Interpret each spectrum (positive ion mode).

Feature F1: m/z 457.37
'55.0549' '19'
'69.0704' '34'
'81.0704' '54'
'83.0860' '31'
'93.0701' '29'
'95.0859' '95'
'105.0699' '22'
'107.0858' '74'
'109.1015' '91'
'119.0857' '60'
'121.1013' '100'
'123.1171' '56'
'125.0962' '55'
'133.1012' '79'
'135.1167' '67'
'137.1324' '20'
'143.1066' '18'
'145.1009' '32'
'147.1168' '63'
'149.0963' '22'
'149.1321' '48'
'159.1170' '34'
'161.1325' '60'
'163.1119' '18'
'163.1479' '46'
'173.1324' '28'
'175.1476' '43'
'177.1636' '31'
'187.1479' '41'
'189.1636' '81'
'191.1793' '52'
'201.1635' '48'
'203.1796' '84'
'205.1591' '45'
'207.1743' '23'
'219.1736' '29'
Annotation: Fragments with one fitting formula: 173.1324 C13H17+, 163.1479 C12H19+, 163.1119 C11H15O+, 161.1325 C12H17+, 159.1170 C12H15+, 149.0963 C10H13O+, 147.1168 C11H15+, 145.1009 C11H13+, 143.1066 C8H15O2+, 137.1324 C10H17+, 135.1167 C10H15+, 125.0962 C8H13O+, 123.1171 C9H15+, 119.0857 C9H11+, 109.1015 C8H13+, 107.0858 C8H11+, 105.0699 C8H9+, 95.0859 C7H11+, 93.0701 C7H9+, 83.0860 C6H11+, 81.0704 C6H9+, 69.0704 C5H9+. RT 413 s.

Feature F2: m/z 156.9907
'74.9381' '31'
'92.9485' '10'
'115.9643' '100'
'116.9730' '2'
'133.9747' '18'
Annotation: Reads as inorganic or metal-containing ion. RT 413 s.

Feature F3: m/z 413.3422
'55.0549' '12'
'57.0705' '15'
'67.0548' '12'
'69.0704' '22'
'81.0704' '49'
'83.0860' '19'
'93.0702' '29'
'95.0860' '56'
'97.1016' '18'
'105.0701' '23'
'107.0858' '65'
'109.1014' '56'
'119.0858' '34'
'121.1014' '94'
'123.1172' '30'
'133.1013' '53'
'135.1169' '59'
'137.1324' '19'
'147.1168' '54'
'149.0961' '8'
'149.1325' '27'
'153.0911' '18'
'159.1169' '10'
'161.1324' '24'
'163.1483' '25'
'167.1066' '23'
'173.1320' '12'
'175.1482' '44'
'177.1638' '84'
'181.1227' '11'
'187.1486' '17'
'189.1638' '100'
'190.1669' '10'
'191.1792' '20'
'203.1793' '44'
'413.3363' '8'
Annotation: Fragments with one fitting formula: 163.1483 C12H19+, 161.1324 C12H17+, 159.1169 C12H15+, 149.1325 C11H17+, 149.0961 C10H13O+, 147.1168 C11H15+, 137.1324 C10H17+, 135.1169 C10H15+, 123.1172 C9H15+, 119.0858 C9H11+, 109.1014 C8H13+, 107.0858 C8H11+, 105.0701 C8H9+, 97.1016 C7H13+, 95.0860 C7H11+, 93.0702 C7H9+, 83.0860 C6H11+, 81.0704 C6H9+, 69.0704 C5H9+, 67.0548 C5H7+. RT 412 s.

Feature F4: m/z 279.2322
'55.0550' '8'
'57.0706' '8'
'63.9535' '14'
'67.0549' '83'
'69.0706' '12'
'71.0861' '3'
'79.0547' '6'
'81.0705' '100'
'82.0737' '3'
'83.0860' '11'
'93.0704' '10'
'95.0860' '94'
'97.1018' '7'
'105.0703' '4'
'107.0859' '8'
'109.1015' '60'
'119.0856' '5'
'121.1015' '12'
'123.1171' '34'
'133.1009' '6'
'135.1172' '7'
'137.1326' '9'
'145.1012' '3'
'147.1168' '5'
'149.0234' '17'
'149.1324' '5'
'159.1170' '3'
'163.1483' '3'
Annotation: Fragments with one fitting formula: 149.1324 C11H17+, 137.1326 C10H17+, 135.1172 C10H15+, 123.1171 C9H15+, 119.0856 C9H11+, 109.1015 C8H13+, 107.0859 C8H11+, 97.1018 C7H13+, 95.0860 C7H11+, 93.0704 C7H9+, 83.0860 C6H11+, 81.0705 C6H9+, 79.0547 C6H7+. RT 417 s.

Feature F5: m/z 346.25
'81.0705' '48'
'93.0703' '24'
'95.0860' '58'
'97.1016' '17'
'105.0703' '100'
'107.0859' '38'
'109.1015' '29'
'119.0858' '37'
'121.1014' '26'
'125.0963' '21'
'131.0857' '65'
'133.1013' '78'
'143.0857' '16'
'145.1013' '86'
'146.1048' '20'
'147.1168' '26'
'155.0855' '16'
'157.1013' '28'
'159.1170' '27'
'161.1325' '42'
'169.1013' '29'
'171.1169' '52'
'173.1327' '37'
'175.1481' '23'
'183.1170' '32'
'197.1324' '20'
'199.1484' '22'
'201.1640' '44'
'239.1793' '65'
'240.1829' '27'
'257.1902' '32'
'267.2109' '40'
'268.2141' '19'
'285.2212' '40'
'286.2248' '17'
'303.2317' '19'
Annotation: Fragments with one fitting formula: 173.1327 C13H17+, 171.1169 C13H15+, 169.1013 C13H13+, 161.1325 C12H17+, 159.1170 C12H15+, 157.1013 C12H13+, 155.0855 C12H11+, 147.1168 C11H15+, 145.1013 C11H13+, 143.0857 C11H11+, 131.0857 C10H11+, 125.0963 C8H13O+, 119.0858 C9H11+, 109.1015 C8H13+, 107.0859 C8H11+, 105.0703 C8H9+, 97.1016 C7H13+, 95.0860 C7H11+, 93.0703 C7H9+, 81.0705 C6H9+. RT 417 s.

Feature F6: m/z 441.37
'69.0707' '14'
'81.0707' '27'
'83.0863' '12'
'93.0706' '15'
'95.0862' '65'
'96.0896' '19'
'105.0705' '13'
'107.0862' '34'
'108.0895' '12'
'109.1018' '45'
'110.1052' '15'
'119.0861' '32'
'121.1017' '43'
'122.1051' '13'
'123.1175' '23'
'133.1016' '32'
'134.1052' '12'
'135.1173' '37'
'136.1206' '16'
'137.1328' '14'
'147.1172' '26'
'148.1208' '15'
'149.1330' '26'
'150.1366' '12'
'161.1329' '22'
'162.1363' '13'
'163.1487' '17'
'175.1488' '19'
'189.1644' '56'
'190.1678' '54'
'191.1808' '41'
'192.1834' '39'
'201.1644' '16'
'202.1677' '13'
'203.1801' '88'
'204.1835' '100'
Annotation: Fragments with one fitting formula: 163.1487 C12H19+, 161.1329 C12H17+, 149.1330 C11H17+, 147.1172 C11H15+, 137.1328 C10H17+, 135.1173 C10H15+, 123.1175 C9H15+, 119.0861 C9H11+, 109.1018 C8H13+, 107.0862 C8H11+, 105.0705 C8H9+. RT 419 s.

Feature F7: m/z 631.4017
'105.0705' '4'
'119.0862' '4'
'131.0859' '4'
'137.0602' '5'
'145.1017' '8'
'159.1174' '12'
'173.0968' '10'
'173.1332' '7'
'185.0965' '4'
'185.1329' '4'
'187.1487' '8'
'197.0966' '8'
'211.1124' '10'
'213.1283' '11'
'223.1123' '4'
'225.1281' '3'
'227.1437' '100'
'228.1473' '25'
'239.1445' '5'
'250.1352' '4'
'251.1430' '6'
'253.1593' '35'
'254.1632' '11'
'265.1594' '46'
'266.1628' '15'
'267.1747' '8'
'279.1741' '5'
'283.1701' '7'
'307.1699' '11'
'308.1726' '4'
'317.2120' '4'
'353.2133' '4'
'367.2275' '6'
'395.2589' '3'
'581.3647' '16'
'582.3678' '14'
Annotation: Fragments with one fitting formula: 173.1332 C13H17+, 159.1174 C12H15+, 145.1017 C11H13+, 137.0602 C8H9O2+. RT 419 s.

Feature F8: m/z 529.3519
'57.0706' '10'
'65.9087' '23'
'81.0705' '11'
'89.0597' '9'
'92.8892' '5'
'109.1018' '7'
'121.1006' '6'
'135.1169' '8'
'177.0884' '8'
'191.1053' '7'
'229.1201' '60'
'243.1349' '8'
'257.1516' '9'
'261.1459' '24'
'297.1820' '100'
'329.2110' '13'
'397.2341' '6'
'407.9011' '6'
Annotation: Fragments with one fitting formula: 135.1169 C10H15+, 109.1018 C8H13+, 89.0597 C4H9O2+, 81.0705 C6H9+. RT 413 s.

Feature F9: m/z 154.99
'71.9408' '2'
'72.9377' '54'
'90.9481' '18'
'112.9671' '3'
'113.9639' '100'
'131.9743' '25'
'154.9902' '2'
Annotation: Reads as inorganic or metal-containing ion. RT 413 s.

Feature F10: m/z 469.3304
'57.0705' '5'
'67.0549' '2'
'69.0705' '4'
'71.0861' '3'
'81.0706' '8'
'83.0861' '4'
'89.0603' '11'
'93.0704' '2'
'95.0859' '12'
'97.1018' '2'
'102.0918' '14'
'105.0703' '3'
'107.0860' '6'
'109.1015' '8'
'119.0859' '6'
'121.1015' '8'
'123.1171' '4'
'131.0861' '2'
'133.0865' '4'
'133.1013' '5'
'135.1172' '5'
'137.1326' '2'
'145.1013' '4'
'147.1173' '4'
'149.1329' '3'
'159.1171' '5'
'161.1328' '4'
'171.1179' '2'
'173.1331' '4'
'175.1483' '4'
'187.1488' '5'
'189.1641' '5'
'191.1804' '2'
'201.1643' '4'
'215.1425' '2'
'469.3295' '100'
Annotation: Fragments with one fitting formula: 173.1331 C13H17+, 161.1328 C12H17+, 159.1171 C12H15+, 149.1329 C11H17+, 147.1173 C11H15+, 145.1013 C11H13+, 137.1326 C10H17+, 135.1172 C10H15+, 131.0861 C10H11+, 123.1171 C9H15+, 119.0859 C9H11+, 109.1015 C8H13+, 107.0860 C8H11+, 105.0703 C8H9+, 102.0918 C5H12NO+, 97.1018 C7H13+, 95.0859 C7H11+, 93.0704 C7H9+, 89.0603 C4H9O2+, 83.0861 C6H11+, 71.0861 C5H11+, 69.0705 C5H9+. Often a marker: 89.0603 (polyethylene glycol unit); isomers are possible. RT 412 s.

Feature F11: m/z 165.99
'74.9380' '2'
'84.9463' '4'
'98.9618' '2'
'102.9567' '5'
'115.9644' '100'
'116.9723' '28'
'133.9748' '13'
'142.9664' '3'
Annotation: Reads as inorganic or metal-containing ion. RT 416 s.

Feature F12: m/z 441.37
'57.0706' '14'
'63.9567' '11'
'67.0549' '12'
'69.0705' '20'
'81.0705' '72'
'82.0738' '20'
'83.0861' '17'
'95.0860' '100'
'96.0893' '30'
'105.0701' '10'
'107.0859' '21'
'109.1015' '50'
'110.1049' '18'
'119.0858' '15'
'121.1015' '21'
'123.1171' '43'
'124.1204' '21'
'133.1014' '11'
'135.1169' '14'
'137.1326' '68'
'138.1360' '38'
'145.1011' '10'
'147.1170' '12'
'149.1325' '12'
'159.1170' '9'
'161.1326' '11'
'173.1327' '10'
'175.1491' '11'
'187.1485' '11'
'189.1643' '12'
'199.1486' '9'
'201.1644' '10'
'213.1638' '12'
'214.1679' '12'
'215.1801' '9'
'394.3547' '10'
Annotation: Fragments with one fitting formula: 173.1327 C13H17+, 161.1326 C12H17+, 159.1170 C12H15+, 149.1325 C11H17+, 147.1170 C11H15+, 145.1011 C11H13+, 137.1326 C10H17+, 135.1169 C10H15+, 123.1171 C9H15+, 119.0858 C9H11+, 109.1015 C8H13+, 107.0859 C8H11+, 105.0701 C8H9+, 95.0860 C7H11+, 83.0861 C6H11+, 81.0705 C6H9+, 69.0705 C5H9+. RT 412 s.

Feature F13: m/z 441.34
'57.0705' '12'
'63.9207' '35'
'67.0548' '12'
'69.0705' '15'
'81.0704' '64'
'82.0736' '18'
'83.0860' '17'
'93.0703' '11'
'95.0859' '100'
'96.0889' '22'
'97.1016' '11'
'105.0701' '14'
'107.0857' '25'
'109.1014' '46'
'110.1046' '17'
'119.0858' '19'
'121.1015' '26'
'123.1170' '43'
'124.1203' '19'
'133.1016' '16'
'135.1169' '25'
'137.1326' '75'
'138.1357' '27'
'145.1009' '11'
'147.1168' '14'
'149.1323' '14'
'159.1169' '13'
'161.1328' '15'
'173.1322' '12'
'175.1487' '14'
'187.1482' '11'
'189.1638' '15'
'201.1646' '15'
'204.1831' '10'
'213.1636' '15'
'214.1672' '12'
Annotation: Fragments with one fitting formula: 173.1322 C13H17+, 161.1328 C12H17+, 159.1169 C12H15+, 149.1323 C11H17+, 147.1168 C11H15+, 145.1009 C11H13+, 137.1326 C10H17+, 135.1169 C10H15+, 123.1170 C9H15+, 119.0858 C9H11+, 109.1014 C8H13+, 107.0857 C8H11+, 105.0701 C8H9+, 97.1016 C7H13+, 95.0859 C7H11+, 93.0703 C7H9+, 83.0860 C6H11+, 81.0704 C6H9+, 69.0705 C5H9+, 67.0548 C5H7+. RT 413 s.

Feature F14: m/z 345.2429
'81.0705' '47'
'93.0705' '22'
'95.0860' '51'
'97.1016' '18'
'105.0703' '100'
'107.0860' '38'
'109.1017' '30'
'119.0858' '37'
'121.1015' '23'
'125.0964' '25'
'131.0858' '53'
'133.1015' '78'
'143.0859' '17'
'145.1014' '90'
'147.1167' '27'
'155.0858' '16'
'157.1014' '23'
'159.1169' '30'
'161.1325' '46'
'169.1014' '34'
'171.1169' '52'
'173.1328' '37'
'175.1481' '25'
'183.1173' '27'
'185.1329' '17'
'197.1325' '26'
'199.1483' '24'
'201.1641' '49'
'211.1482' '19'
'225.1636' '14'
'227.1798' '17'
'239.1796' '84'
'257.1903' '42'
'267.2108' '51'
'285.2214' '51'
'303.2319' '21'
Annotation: Fragments with one fitting formula: 173.1328 C13H17+, 171.1169 C13H15+, 169.1014 C13H13+, 161.1325 C12H17+, 159.1169 C12H15+, 157.1014 C12H13+, 155.0858 C12H11+, 147.1167 C11H15+, 145.1014 C11H13+, 143.0859 C11H11+, 131.0858 C10H11+, 125.0964 C8H13O+, 119.0858 C9H11+, 109.1017 C8H13+, 107.0860 C8H11+, 105.0703 C8H9+, 97.1016 C7H13+, 95.0860 C7H11+, 93.0705 C7H9+, 81.0705 C6H9+. RT 417 s.

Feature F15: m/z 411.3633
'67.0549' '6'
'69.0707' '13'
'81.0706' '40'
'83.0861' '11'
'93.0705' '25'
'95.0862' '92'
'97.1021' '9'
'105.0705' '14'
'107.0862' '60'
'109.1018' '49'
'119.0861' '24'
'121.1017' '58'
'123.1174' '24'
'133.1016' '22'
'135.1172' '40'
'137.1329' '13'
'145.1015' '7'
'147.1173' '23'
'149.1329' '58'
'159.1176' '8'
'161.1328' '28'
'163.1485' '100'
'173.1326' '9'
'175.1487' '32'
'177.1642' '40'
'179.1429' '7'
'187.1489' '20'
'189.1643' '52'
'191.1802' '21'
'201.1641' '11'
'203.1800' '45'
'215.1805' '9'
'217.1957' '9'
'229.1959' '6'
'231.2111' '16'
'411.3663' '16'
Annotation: Fragments with one fitting formula: 173.1326 C13H17+, 163.1485 C12H19+, 161.1328 C12H17+, 159.1176 C12H15+, 149.1329 C11H17+, 147.1173 C11H15+, 145.1015 C11H13+, 137.1329 C10H17+, 135.1172 C10H15+, 123.1174 C9H15+, 119.0861 C9H11+, 109.1018 C8H13+, 107.0862 C8H11+, 105.0705 C8H9+, 95.0862 C7H11+, 93.0705 C7H9+, 83.0861 C6H11+. RT 418 s.

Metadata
Sample origin: Euphorbiaceae
Acquired on: Q-Exactive Plus
Preparation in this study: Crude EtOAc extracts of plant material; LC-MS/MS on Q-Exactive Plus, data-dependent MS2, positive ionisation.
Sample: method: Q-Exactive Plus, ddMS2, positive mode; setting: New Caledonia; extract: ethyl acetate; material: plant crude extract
Title: New Caledonian Euphorbiaceae part2
Repository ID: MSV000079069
